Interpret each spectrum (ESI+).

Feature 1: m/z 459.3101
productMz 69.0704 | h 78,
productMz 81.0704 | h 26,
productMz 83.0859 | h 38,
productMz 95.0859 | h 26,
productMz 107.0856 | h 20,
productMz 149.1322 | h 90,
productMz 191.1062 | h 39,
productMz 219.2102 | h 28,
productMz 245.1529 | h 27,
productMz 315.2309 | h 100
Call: Fragments with one fitting formula: 149.1322 C11H17+, 107.0856 C8H11+, 95.0859 C7H11+. No formula scored well. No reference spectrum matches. Retention time: 55.5 min.

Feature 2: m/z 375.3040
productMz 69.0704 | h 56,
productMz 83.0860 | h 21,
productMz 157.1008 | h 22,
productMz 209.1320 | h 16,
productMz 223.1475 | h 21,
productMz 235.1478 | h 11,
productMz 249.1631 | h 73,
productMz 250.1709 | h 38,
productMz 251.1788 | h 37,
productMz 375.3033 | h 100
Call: Fragments with one fitting formula: 157.1008 C12H13+. No formula scored well. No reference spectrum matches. Retention time: 55.6 min.

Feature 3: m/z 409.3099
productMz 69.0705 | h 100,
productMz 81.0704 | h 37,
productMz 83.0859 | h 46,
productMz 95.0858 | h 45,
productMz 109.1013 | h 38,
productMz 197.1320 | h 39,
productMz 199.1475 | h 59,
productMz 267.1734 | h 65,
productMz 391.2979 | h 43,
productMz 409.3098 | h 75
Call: Fragments with one fitting formula: 109.1013 C8H13+, 95.0858 C7H11+. No formula scored well. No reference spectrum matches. Retention time: 55.4 min.

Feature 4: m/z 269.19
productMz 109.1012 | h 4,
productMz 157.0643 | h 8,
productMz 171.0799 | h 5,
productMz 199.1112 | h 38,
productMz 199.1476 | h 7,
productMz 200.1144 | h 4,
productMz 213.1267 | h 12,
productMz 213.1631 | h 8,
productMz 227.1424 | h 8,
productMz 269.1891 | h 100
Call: Fragments with one fitting formula: 171.0799 C12H11O+, 157.0643 C11H9O+, 109.1012 C8H13+. No formula scored well. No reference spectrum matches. Retention time: 55.4 min.

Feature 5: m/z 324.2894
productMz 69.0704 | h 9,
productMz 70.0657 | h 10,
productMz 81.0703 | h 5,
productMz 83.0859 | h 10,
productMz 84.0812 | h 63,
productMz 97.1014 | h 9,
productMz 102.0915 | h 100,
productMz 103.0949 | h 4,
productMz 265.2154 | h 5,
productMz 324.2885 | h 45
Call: Fragments with one fitting formula: 102.0915 C5H12NO+, 97.1014 C7H13+. No formula scored well. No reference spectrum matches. Retention time: 55.8 min.

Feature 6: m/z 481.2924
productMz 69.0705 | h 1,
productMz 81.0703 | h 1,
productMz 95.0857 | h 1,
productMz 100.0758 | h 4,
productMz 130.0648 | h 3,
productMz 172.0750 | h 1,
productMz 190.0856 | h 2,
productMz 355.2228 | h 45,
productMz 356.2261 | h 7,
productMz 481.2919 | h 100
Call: Fragments with one fitting formula: 130.0648 C9H8N+, 100.0758 C5H10NO+. No formula scored well. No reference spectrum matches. Retention time: 55.6 min.

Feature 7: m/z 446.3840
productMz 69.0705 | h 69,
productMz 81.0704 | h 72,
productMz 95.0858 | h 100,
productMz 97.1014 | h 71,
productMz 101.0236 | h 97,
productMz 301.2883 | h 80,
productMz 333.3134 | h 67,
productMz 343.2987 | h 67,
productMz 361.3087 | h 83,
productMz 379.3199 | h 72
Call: Fragments with one fitting formula: 101.0236 C4H5O3+, 97.1014 C7H13+, 95.0858 C7H11+. No formula scored well. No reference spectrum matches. Retention time: 55.8 min.

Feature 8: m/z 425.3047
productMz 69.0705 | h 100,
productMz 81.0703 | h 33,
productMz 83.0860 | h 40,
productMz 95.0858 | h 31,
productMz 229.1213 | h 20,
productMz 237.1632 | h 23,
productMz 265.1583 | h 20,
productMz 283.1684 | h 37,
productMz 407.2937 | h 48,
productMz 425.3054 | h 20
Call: Fragments with one fitting formula: 95.0858 C7H11+. No formula scored well. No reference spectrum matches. Retention time: 55.2 min.

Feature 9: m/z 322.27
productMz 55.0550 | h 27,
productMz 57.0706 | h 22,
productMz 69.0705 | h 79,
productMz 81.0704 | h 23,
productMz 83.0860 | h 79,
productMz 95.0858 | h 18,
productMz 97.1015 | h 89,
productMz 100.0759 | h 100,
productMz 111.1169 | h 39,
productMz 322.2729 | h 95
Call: Fragments with one fitting formula: 111.1169 C8H15+, 100.0759 C5H10NO+, 97.1015 C7H13+, 95.0858 C7H11+. No formula scored well. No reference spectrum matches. Retention time: 55.6 min.

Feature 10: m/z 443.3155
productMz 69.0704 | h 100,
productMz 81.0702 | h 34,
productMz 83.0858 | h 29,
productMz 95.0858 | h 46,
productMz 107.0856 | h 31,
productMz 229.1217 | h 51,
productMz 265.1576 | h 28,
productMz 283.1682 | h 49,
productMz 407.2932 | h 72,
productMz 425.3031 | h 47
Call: Fragments with one fitting formula: 107.0856 C8H11+, 95.0858 C7H11+, 83.0858 C6H11+, 81.0702 C6H9+. No formula scored well. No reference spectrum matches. Retention time: 55.3 min.

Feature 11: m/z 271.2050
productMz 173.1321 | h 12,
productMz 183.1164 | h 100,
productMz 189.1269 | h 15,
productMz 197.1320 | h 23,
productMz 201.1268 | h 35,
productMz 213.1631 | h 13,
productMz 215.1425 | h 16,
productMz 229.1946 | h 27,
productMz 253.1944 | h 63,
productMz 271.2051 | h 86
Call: Fragments with one fitting formula: 173.1321 C13H17+. No formula scored well. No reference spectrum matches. Retention time: 55.3 min.

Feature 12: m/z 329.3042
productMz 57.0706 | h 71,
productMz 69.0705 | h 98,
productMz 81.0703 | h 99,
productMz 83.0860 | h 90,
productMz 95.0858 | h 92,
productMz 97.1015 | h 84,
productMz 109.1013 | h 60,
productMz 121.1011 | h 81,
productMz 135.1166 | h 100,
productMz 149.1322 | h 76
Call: Fragments with one fitting formula: 109.1013 C8H13+, 97.1015 C7H13+, 95.0858 C7H11+. No formula scored well. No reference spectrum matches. Retention time: 55.3 min.

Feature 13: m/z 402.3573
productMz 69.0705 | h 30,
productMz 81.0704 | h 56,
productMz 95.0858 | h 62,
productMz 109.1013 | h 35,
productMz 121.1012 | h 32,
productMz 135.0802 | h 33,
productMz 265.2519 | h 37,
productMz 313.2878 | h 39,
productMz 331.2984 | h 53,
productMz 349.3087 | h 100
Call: Fragments with one fitting formula: 135.0802 C9H11O+, 109.1013 C8H13+, 95.0858 C7H11+. No formula scored well. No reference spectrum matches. Retention time: 55.5 min.

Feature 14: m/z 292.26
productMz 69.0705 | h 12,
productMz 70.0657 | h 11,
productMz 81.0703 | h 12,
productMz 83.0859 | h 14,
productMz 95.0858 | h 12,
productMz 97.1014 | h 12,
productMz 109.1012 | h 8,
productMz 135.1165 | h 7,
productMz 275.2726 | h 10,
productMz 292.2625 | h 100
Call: Fragments with one fitting formula: 97.1014 C7H13+. No formula scored well. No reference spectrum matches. Retention time: 55.4 min.

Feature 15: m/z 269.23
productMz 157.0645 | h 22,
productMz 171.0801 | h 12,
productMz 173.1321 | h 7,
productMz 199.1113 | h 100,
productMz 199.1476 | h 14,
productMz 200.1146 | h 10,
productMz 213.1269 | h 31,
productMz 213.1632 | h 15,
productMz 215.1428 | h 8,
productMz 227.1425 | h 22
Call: No formula scored well. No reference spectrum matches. Retention time: 55.7 min.

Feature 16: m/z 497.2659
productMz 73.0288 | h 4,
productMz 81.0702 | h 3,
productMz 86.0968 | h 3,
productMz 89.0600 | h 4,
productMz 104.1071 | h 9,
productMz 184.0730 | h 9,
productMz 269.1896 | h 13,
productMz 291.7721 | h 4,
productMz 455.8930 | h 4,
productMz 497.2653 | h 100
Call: Fragments with one fitting formula: 104.1071 C5H14NO+, 89.0600 C4H9O2+, 86.0968 C5H12N+, 81.0702 C6H9+. No formula scored well. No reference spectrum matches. Retention time: 55.6 min.

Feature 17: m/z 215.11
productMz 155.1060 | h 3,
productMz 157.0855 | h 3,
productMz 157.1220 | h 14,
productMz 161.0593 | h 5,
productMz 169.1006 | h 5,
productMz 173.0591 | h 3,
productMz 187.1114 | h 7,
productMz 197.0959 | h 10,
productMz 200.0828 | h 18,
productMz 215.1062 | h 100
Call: Fragments with one fitting formula: 157.1220 C9H17O2+, 155.1060 C9H15O2+. No formula scored well. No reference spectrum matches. Retention time: 55.3 min.

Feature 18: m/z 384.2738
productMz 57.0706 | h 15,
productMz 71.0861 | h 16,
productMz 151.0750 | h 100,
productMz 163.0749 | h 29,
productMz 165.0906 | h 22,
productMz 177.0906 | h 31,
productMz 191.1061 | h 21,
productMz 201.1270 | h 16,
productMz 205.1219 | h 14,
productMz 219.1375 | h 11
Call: No formula scored well. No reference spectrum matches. Retention time: 55.2 min.

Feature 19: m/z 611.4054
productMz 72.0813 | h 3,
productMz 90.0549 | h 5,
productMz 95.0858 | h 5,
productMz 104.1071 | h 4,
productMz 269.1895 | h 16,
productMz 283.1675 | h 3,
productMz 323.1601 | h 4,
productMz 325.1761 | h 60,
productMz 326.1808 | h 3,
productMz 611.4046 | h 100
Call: Fragments with one fitting formula: 104.1071 C5H14NO+, 95.0858 C7H11+, 90.0549 C3H8NO2+. No formula scored well. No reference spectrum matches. Retention time: 55.4 min.

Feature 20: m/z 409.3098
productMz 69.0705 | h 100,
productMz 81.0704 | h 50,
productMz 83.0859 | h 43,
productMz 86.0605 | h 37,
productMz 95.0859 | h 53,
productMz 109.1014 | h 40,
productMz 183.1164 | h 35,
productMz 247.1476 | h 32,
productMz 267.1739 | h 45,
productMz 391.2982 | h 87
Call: Fragments with one fitting formula: 109.1014 C8H13+, 95.0859 C7H11+. No formula scored well. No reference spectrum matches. Retention time: 55.7 min.

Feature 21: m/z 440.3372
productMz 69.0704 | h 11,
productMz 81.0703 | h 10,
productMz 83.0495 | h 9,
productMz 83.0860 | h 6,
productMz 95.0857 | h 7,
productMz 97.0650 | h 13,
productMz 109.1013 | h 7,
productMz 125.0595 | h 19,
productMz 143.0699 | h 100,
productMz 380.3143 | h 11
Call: Fragments with one fitting formula: 143.0699 C7H11O3+, 125.0595 C7H9O2+, 109.1013 C8H13+, 97.0650 C6H9O+, 95.0857 C7H11+. No formula scored well. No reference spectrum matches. Retention time: 55.7 min.

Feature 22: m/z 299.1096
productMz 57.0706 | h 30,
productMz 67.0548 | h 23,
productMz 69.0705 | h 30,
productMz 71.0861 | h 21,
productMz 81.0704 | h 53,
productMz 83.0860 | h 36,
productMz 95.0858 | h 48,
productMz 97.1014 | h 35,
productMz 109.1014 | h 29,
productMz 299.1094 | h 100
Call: Fragments with one fitting formula: 109.1014 C8H13+, 97.1014 C7H13+, 95.0858 C7H11+. No formula scored well. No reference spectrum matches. Retention time: 55.3 min.

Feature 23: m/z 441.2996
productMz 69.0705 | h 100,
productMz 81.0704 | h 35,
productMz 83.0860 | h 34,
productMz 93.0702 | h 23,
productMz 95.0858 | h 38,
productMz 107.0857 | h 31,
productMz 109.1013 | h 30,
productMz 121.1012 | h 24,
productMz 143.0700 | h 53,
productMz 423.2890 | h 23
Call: Fragments with one fitting formula: 143.0700 C7H11O3+, 109.1013 C8H13+, 107.0857 C8H11+, 95.0858 C7H11+, 93.0702 C7H9+. No formula scored well. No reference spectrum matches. Retention time: 55.5 min.

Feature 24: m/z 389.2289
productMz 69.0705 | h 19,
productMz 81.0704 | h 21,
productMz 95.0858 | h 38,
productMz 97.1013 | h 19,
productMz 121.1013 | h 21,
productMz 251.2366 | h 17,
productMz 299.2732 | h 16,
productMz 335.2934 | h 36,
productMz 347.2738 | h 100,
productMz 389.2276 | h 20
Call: Fragments with one fitting formula: 97.1013 C7H13+, 95.0858 C7H11+. No formula scored well. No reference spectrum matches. Retention time: 55.2 min.

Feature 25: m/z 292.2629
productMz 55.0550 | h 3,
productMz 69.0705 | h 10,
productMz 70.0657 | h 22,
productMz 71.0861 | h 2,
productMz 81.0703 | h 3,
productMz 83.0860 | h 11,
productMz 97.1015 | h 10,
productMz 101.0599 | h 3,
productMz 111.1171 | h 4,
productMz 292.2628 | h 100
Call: Fragments with one fitting formula: 111.1171 C8H15+, 97.1015 C7H13+. No formula scored well. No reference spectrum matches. Retention time: 55.7 min.

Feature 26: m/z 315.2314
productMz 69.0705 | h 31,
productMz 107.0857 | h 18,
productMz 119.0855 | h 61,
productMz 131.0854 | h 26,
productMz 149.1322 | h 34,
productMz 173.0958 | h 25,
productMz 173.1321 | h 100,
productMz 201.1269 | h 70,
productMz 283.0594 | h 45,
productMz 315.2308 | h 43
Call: Fragments with one fitting formula: 173.1321 C13H17+, 149.1322 C11H17+, 131.0854 C10H11+, 119.0855 C9H11+, 107.0857 C8H11+. No formula scored well. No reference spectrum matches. Retention time: 55.6 min.

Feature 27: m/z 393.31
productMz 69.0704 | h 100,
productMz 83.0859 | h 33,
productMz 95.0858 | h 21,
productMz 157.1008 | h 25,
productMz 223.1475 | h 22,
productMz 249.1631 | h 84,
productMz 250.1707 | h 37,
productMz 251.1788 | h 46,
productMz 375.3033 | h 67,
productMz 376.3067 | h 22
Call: Fragments with one fitting formula: 157.1008 C12H13+, 95.0858 C7H11+. No formula scored well. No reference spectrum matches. Retention time: 55.7 min.

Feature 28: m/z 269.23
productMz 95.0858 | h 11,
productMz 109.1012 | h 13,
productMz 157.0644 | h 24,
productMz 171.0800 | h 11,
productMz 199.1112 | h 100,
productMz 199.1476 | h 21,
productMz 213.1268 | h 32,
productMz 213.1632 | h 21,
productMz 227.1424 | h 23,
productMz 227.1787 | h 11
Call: Fragments with one fitting formula: 109.1012 C8H13+, 95.0858 C7H11+. No formula scored well. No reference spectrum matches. Retention time: 55.3 min.

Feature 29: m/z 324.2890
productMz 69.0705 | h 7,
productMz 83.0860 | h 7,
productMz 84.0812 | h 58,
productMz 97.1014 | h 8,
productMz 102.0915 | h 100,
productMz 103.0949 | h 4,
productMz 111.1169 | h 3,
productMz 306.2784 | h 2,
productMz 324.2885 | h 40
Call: Fragments with one fitting formula: 102.0915 C5H12NO+, 97.1014 C7H13+. No formula scored well. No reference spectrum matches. Retention time: 55.4 min.

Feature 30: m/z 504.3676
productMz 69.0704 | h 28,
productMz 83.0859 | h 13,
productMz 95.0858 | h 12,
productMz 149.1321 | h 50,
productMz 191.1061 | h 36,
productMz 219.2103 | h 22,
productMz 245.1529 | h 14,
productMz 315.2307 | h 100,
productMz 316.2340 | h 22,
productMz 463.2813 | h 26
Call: Fragments with one fitting formula: 149.1321 C11H17+, 95.0858 C7H11+. No formula scored well. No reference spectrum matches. Retention time: 55.6 min.

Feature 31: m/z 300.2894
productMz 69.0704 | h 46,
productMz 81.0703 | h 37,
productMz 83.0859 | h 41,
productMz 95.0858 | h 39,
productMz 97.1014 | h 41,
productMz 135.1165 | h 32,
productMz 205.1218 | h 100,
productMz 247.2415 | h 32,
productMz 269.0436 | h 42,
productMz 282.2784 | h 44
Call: Fragments with one fitting formula: 97.1014 C7H13+, 95.0858 C7H11+. No formula scored well. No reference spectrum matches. Retention time: 55.5 min.

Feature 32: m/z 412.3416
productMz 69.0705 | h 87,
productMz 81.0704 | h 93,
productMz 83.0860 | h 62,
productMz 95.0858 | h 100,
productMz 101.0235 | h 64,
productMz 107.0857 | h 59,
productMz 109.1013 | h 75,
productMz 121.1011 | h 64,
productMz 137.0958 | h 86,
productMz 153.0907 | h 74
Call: Fragments with one fitting formula: 153.0907 C9H13O2+, 137.0958 C9H13O+, 109.1013 C8H13+, 107.0857 C8H11+, 101.0235 C4H5O3+, 95.0858 C7H11+. No formula scored well. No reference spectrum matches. Retention time: 55.7 min.

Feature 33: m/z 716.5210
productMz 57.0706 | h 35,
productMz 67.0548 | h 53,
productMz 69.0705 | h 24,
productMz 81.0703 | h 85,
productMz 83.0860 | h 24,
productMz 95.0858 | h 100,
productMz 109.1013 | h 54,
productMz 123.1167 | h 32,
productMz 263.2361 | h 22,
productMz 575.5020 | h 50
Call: Fragments with one fitting formula: 123.1167 C9H15+, 109.1013 C8H13+, 95.0858 C7H11+. No formula scored well. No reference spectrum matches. Retention time: 55.6 min.

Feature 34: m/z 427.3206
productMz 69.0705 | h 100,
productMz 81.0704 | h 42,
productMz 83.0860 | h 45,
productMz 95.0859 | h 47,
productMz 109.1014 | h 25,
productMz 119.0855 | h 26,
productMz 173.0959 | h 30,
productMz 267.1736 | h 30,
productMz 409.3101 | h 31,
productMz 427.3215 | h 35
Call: Fragments with one fitting formula: 119.0855 C9H11+, 109.1014 C8H13+, 95.0859 C7H11+. No formula scored well. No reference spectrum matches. Retention time: 55.6 min.

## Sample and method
Organism: Aspergillus wentii
MS platform: Q Exactive
Study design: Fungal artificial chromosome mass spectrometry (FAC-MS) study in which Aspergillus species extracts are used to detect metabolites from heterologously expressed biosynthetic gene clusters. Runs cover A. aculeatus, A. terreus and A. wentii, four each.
Dataset: FAC-MS A terreus
Repository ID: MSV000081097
